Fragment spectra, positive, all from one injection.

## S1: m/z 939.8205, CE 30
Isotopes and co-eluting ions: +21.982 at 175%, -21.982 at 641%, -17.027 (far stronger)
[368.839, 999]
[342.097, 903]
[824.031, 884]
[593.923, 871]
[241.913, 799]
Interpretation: Ion formula probably C60H108NO6+. What was isolated is the M+1 isotope of that ion. RT 1244 s.

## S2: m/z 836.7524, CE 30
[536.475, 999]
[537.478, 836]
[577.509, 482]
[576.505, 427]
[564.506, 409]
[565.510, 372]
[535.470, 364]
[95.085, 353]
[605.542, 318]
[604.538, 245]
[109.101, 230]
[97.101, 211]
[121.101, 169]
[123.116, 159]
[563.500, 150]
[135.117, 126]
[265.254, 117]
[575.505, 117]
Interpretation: Low-mass fragments fit 135.117 C10H15+, 123.116 C9H15+, 121.101 C9H13+, 109.101 C8H13+, 97.101 C7H13+, 95.085 C7H11+. RT 1244 s.

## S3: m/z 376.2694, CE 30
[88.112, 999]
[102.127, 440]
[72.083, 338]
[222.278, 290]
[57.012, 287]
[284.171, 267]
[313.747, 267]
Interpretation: Ion formula probably C19H38NO6+. This scan alone may not settle the call. RT 1245 s.

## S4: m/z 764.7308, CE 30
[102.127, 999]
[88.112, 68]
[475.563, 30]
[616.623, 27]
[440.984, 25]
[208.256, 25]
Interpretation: Low-mass fragments fit 102.127 C6H16N+, 88.112 C5H14N+. RT 1246 s.

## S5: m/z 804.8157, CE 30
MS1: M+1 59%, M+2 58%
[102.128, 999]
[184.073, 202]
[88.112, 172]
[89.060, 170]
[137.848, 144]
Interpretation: Low-mass fragments fit 102.128 C6H16N+, 89.060 C4H9O2+, 88.112 C5H14N+. Often a marker: 89.060 (polyethylene glycol unit); isomers are possible. RT 1247 s.

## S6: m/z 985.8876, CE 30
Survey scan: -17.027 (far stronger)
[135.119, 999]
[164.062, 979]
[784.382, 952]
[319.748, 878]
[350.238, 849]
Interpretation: Ion formula probably C62H117N2O6+. This ion alone may not settle the call. Much of the strong signal is not assigned to this ion. RT 1249 s.

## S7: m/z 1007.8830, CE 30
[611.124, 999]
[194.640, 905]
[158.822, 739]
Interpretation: Ion formula probably C65H116NO6+. What was isolated is the M+1 isotope of that ion. RT 1249 s.

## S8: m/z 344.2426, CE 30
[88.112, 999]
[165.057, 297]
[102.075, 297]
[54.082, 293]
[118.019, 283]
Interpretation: Ion formula probably C18H34NO5+. This scan alone may not settle the call. RT 1250 s.

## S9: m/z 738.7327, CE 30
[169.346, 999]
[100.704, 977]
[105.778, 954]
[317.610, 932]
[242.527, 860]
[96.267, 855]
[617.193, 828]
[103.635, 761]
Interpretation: Ion formula probably C47H96NO4+. This ion alone may not settle the call. Much of the strong signal is not assigned to this ion. RT 1250 s.

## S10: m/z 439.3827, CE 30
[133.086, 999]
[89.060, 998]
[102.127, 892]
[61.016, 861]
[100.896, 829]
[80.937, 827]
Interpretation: Ion formula probably C23H52NO6+. What was isolated is the M+1 isotope of that ion. (p = 0.85). RT 1250 s.

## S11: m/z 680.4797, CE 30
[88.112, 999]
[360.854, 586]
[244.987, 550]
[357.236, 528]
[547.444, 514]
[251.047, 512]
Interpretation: Ion formula probably C42H67NO4P+. This ion alone may not settle the call. (p = 0.83). RT 1250 s.
Peak assignments: 251.047: C12H12O4P+

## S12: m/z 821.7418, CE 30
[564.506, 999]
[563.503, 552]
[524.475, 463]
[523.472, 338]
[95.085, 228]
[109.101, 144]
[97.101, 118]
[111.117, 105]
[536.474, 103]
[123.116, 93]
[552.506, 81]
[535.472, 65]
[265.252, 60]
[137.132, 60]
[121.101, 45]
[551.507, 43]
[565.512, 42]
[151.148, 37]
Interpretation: Composition C51H98NO6+; not identified further. What was isolated is the M+1 isotope of that ion. RT 1251 s.

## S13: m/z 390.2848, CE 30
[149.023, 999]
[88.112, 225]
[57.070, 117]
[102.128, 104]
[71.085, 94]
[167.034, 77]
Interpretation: Ion formula probably C20H40NO6+. This ion alone may not settle the call. (p = 0.83). RT 1251 s.
Peak assignments: 57.070: C4H9+; 71.085: C5H11+; 88.112: C5H14N+; 102.128: C6H16N+; 149.023: C8H5O3+; 167.034: C8H7O4+

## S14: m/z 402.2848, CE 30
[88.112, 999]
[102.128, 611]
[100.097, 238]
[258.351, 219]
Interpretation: Ion formula probably C21H40NO6+. (p = 0.68). RT 1251 s.
Peak assignments: 88.112: C5H14N+; 102.128: C6H16N+

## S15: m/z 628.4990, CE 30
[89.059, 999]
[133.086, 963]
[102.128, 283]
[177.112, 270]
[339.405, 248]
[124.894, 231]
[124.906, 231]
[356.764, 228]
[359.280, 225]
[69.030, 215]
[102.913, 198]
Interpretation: Ion formula probably C32H70NO10+. (p = 0.69). RT 1252 s.
Peak assignments: 89.059: C4H9O2+; 133.086: C6H13O3+; 177.112: C8H17O4+

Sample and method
Species: Caenorhabditis elegans
MS platform: Thermo Orbitrap ID-X Tribrid
Material: whole worms (day 1 adults)
Time: day 1 adult
Genotype: wild type
Method: positive mode lipidomics, C18
Medium: NGM plates with OP50, 51 mM NaCl
Sample metadata: chromatography: Reversed phase; Thermo Accucore Vanquish C18+ UHPLC (100 x 2.1mm, 1.5um)
Project: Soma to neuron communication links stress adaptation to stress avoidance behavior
